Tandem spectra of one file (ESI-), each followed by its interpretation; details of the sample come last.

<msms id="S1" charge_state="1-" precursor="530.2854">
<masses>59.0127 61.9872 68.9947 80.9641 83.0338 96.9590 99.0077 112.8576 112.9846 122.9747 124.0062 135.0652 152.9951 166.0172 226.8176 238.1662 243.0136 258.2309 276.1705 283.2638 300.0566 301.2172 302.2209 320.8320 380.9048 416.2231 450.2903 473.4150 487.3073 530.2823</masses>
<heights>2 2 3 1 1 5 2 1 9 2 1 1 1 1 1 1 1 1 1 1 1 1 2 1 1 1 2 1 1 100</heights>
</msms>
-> Not annotated. Retention time: 35 s. CE 30.

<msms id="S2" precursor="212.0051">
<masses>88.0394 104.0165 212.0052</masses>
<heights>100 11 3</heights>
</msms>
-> Best ion formula, uncertain: C5H10NO4S2-. This scan alone may not settle the call. Confidence 0.89. Retention time: 34 s. CE 30.

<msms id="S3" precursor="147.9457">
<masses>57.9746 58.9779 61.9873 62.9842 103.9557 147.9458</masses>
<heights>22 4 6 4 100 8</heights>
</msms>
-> Reads as inorganic or metal-containing ion. Confidence 0.80. Retention time: 78 s. CE 30.

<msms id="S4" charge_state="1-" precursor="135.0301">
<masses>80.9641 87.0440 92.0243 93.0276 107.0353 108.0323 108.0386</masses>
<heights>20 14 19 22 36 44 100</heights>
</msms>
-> Mass differences fit CO to 107.0353. Peaks explained: 107.0353 C4H3N4-, 92.0243 C4H2N3-. Best ion formula, uncertain: C5H3N4O-. The spectrum may be mixed. Retention time: 134 s. CE 30.

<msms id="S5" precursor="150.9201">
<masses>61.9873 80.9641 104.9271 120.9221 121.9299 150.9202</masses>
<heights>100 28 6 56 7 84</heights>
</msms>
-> Reads as inorganic or metal-containing ion. Confidence 0.65. Retention time: 97 s. CE 30.

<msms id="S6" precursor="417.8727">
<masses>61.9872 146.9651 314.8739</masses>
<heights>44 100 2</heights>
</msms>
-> Reads as salt cluster ion (N5O15Na3K-). Confidence 0.78. Retention time: 98 s. CE 30.

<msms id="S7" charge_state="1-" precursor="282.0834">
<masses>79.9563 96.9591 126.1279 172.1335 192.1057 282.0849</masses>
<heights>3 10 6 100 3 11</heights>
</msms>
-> Candidate ion formulas, none certain: C10H20NO4S2- 0.81. If right, neutral C10H21NO4S2, [M-H]-. The spectrum may be mixed. Retention time: 30 s. CE 30.

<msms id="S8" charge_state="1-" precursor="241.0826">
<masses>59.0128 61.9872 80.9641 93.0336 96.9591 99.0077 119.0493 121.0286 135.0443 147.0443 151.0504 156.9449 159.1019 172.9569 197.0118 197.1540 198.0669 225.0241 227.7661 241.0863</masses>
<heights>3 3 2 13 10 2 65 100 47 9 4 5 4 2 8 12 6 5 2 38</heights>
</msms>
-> Fragments: 135.0443 C8H7O2-, 121.0286 C7H5O2-, 119.0493 C8H7O-, 93.0336 C6H5O-. Best ion formula, uncertain: C10H13N2O5-. Confidence 0.52. Retention time: 45 s. CE 30.

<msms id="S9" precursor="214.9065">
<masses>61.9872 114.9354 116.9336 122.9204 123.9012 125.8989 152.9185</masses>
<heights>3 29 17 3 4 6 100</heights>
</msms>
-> Reads as inorganic or metal-containing ion. Confidence 0.65. Retention time: 98 s. CE 30.

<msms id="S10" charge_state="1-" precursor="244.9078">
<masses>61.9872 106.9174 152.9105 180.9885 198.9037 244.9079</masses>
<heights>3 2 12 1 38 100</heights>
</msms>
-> Reads as inorganic or metal-containing ion. Confidence 0.80. Retention time: 23 s. CE 30.

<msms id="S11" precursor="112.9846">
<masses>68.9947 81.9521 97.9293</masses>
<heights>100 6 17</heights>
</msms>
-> Mass differences fit CO2 to 68.9947. Likely Trifluoroacetic acid, O=C(O)C(F)(F)F (C2HF3O2, [M-H]-). Likely class: Carboxylic acids and derivatives. Confidence 0.82. Retention time: 80 s. CE 30.
Candidates for C2HF3O2 [M-H]-, with the chance of each: 0.82 Trifluoroacetic acid, O=C(O)C(F)(F)F | 0.18 none of these

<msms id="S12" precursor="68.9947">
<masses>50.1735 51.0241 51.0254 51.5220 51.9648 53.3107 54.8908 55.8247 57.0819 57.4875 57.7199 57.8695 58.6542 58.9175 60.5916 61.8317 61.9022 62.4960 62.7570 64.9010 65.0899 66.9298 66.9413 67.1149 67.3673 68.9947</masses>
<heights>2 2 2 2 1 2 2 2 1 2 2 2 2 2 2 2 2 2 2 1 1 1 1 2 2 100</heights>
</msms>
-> Reads as inorganic or metal-containing ion. Confidence 0.65. Retention time: 33 s. CE 30.

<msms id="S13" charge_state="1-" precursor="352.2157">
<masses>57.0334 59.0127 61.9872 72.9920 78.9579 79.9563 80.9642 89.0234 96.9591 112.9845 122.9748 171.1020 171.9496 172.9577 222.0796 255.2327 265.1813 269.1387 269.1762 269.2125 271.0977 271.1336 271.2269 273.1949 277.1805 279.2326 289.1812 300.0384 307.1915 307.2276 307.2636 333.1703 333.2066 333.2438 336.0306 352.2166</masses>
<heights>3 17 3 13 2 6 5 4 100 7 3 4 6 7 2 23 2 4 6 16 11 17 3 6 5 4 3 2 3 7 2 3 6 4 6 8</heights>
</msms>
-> No confident match or formula. Retention time: 35 s. CE 30.

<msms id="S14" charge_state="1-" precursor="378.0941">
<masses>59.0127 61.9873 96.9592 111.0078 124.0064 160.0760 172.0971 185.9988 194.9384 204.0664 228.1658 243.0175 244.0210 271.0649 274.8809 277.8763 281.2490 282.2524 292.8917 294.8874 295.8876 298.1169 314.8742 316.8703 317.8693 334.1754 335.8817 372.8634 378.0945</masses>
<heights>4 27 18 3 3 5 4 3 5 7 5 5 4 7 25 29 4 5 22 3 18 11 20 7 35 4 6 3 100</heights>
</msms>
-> Not annotated. Retention time: 136 s. CE 30.

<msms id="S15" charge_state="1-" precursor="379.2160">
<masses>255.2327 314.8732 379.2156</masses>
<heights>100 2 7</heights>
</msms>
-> Best ion formula, uncertain: C18H35O6S-. This ion alone may not settle the call. Retention time: 25 s. CE 30.

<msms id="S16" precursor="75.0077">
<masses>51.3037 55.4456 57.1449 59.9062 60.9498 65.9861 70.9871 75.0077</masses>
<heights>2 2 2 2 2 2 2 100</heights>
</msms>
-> Reads as inorganic or metal-containing ion. Confidence 0.65. Retention time: 166 s. CE 30.

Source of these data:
Source: Mus musculus
Acquired on: Thermo Q Exactive HF-X Orbitrap
Extract: acetonitrile/methanol/water 4/4/2
Method: HILIC negative mode
Treatment: fed (control)
Material: Liver
Genotype: wild type
Study: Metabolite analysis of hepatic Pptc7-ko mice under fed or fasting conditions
